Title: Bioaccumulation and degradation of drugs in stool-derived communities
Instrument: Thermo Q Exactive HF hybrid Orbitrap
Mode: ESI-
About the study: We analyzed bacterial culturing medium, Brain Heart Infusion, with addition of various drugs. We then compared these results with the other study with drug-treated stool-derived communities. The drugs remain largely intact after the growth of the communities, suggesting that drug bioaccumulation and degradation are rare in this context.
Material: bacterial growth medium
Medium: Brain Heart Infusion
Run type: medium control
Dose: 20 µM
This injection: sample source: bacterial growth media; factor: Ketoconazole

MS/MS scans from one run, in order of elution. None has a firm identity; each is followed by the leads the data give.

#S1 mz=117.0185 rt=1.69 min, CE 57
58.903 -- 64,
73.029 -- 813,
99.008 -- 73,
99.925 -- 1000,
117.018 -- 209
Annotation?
[M-H]- of C4H6O4, probably Succinic acid, O=C(O)CCC(=O)O.

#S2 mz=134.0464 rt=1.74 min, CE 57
65.013 -- 27 [C3HN2-],
68.025 -- 9,
80.887 -- 7,
84.006 -- 8,
92.024 -- 94 [C4H2N3-],
107.035 -- 328 [C4H3N4-],
123.883 -- 8,
134.046 -- 1000 [C5H4N5- (precursor)]
What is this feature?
[M-H]- of C5H5N5; best candidate, uncertain: Adenine, Nc1nc[nH]c2ncnc1-2. A better scan would help confirm this.
Possible structures for C5H5N5 [M-H]- (probability): Adenine, Nc1nc[nH]c2ncnc1-2, p=0.61; none of these, p=0.39

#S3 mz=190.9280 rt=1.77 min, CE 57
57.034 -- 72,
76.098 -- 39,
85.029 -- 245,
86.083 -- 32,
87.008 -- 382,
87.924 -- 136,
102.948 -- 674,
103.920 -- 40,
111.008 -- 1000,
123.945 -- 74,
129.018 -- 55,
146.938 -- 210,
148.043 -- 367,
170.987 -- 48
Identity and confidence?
Likely inorganic or metal-containing ion. The spectrum may be mixed.

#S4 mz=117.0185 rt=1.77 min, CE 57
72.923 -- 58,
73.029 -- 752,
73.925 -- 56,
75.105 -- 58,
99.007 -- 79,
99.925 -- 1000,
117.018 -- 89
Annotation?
[M-H]- of C4H6O4, probably Succinic acid, O=C(O)CCC(=O)O.

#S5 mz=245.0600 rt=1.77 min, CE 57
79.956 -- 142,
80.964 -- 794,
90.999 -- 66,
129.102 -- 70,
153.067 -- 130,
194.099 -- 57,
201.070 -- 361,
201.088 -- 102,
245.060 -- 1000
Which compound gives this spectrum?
Mass differences fit CO2 to 201.070. Formula candidates: C9H13N2O4S- 0.69. Top candidate: [M-H]- of C9H14N2O4S. Assuming C9H13N2O4S-: assigned ions: 201.088 C8H13N2O4-, 201.070 C8H13N2O2S-, 153.067 C7H9N2O2-, 129.102 C6H13N2O-, 80.964 HO3S-. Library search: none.

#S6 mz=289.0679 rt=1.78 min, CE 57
65.895 -- 151,
96.980 -- 137,
110.024 -- 195 [C5H4NO2-],
243.062 -- 1000 [C10H7N6O2-]
Identity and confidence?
Ion formula probably C11H9N6O4-.

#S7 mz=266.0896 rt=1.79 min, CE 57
92.024 -- 44 [C4H2N3-],
107.035 -- 119,
134.046 -- 1000 [C5H4N5- deprotonated adenine],
134.071 -- 23,
266.089 -- 100 [C10H12N5O4- (precursor)]
Annotation?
[M-H]- of C10H13N5O4, probably Adenosine, Nc1ncnc2c1ncn2C1OC(CO)C(O)C1O.
Possible structures for C10H13N5O4 [M-H]- (probability): Adenosine, Nc1ncnc2c1ncn2C1OC(CO)C(O)C1O, p=0.78; none of these, p=0.22

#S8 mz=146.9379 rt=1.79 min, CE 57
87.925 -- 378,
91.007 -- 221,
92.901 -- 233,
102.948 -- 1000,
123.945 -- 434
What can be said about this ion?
Likely inorganic or metal-containing ion.

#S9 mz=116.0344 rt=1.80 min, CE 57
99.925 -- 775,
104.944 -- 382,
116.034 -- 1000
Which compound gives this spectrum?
Ion formula C4H6NO3-; adduct and structure open. A better scan would help confirm this. The spectrum may be mixed.

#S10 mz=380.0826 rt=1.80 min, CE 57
53.004 -- 94,
68.995 -- 797 [CF3-],
112.985 -- 1000 [C2F3O2-],
152.167 -- 98
Annotation?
[M+CF3COO]- of C10H13N5O4, probably Adenosine, Nc1ncnc2c1ncn2C1OC(CO)C(O)C1O. Another ion of the same compound would help confirm this.

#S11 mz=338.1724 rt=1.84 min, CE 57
82.029 -- 155 [C4H4NO-],
107.923 -- 91,
109.124 -- 82,
114.055 -- 217 [C5H8NO2-],
130.087 -- 562 [C6H12NO2-],
133.050 -- 148 [C5H9O4-],
338.172 -- 1000 [C16H24N3O5- (precursor)]
Which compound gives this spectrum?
Ion C16H24N3O5-, likely [M-H]- of C16H25N3O5; structure open. A better scan would help confirm this.
Possible structures for C16H25N3O5 [M-H]- (probability): CCC(C)C(NC(=O)C1CCCN1C(=O)C1CCC(=O)N1)C(=O)O (in silico), p=0.06; CC(C)CC(NC(=O)C1CCCN1C(=O)C1CCC(=O)N1)C(=O)O (in silico), p=0.04; none of these, p=0.90

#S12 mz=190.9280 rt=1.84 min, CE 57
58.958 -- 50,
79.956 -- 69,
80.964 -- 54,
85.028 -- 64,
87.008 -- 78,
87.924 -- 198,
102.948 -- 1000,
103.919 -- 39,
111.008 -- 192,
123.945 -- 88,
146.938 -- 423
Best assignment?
Likely inorganic or metal-containing ion.

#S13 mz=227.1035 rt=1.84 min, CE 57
72.040 -- 46,
82.029 -- 227 [C4H4NO-],
104.939 -- 55,
112.040 -- 54 [C5H6NO2-],
127.087 -- 147 [C6H11N2O-],
162.999 -- 46,
183.113 -- 463 [C9H15N2O2-],
222.848 -- 50,
227.104 -- 1000 [C10H15N2O4- (precursor)]
Best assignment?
Likely Pyroglutamylvaline, CC(C)C(NC(=O)C1CCC(=O)N1)C(=O)O or a close isomer (C10H16N2O4, [M-H]-). Likely class: Carboxylic acids and derivatives.
Possible structures for C10H16N2O4 [M-H]- (probability): Pyroglutamylvaline, CC(C)C(NC(=O)C1CCC(=O)N1)C(=O)O, p=0.83; 2-[(5-oxopyrrolidine-2-carbonyl)amino]pentanoic acid, CCCC(NC(=O)C1CCC(=O)N1)C(=O)O, p=0.04; none of these, p=0.13

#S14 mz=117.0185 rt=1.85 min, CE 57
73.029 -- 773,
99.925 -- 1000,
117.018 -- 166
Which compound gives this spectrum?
Ion formula C4H5O4-; adduct and structure open.

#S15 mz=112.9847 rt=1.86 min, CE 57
68.995 -- 1000 [CF3-],
112.984 -- 35 [C2F3O2- (precursor)]
Best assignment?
[M-H]- of C2HF3O2; best candidate, uncertain: Trifluoroacetic acid, O=C(O)C(F)(F)F.
Possible structures for C2HF3O2 [M-H]- (probability): Trifluoroacetic acid, O=C(O)C(F)(F)F, p=0.60; none of these, p=0.40

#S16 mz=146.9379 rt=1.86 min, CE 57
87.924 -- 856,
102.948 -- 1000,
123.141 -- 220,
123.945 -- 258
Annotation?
Likely inorganic or metal-containing ion.
